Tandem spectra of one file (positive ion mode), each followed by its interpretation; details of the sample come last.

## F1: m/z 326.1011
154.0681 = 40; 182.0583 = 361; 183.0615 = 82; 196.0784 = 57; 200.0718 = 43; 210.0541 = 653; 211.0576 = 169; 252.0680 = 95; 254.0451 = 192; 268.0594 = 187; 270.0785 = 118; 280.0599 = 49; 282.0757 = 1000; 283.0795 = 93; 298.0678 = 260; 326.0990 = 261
Formula candidates: C10H20N3O7S+ 0.08. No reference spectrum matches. Elutes at 2.9 min.

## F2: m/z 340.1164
182.0593 = 458 <C12H8NO+>; 183.0590 = 58; 186.0569 = 129; 210.0529 = 543 <C10H10O5+•>; 254.0424 = 150; 255.0463 = 91; 282.0754 = 1000 <C16H12NO4+ (C3H6O lost)>; 283.0829 = 154 <C16H13NO4+•>; 340.1190 = 102 <precursor>
Tentative composition C19H18NO5+. Elutes at 3.1 min.

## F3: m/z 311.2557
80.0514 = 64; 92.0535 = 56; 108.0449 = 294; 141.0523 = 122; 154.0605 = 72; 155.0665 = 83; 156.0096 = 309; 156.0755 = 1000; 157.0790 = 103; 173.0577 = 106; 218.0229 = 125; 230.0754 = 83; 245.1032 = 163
Fragments with one fitting formula: 108.0449 C6H6NO+. No formula scored well. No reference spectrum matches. Elutes at 3.8 min.

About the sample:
MS platform: impact
Sample metadata: method: C18 RP-UHPLC, Bruker Maxis Impact, positive ESI; run type: standard; material: standard mix (sulfamethazine, sulfadimethoxine)
Study: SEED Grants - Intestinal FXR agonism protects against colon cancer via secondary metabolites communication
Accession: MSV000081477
